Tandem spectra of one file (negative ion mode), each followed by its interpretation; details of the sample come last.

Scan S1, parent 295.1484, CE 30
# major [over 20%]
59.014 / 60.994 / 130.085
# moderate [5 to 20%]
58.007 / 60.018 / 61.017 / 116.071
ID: By mass alone: 116.071 C5H10NO2-, 59.014 C2H3O2-. It comes off at 4.3 min.

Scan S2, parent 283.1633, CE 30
# major [over 20%]
130.087 [C6H12NO2-] / 157.029
# moderate [5 to 20%]
59.011
ID: C14H23N2O4-; most likely C14H24N2O4 as [M-H]-. No structure assigned. This scan alone may not settle the call. Estimated probability 0.82. It comes off at 4.3 min.

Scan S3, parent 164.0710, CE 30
# major [over 20%]
72.007 [C2H2NO2-] / 103.054 [C8H7-]
# moderate [5 to 20%]
77.040 [C6H5- (*c1ccccc1)] / 91.053
ID: [M-H]- of C9H11NO2, probably Phenylalanine, NC(Cc1ccccc1)C(=O)O. Estimated probability 0.72. It comes off at 4.3 min.
Structure candidates for C9H11NO2 [M-H]-, most likely first: 0.72 Phenylalanine, NC(Cc1ccccc1)C(=O)O; 0.06 2-amino-2-cyclohepta-1,4,6-trien-1-ylacetic acid, NC(C(=O)O)C1=CCC=CC=C1; 0.03 C=C1C=CC=C1CC(N)C(=O)O (in silico); 0.19 not listed

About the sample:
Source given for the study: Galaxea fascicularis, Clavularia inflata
Mass spectrometer: ABI Sciex 6600 TripleTOF
Preparation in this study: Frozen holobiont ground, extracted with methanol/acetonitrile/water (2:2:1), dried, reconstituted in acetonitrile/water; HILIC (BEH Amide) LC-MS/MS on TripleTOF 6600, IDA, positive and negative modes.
Material: whole coral holobiont
Treatment: control (27 °C)
Method: HILIC, negative mode
Time: 72 h
Sample: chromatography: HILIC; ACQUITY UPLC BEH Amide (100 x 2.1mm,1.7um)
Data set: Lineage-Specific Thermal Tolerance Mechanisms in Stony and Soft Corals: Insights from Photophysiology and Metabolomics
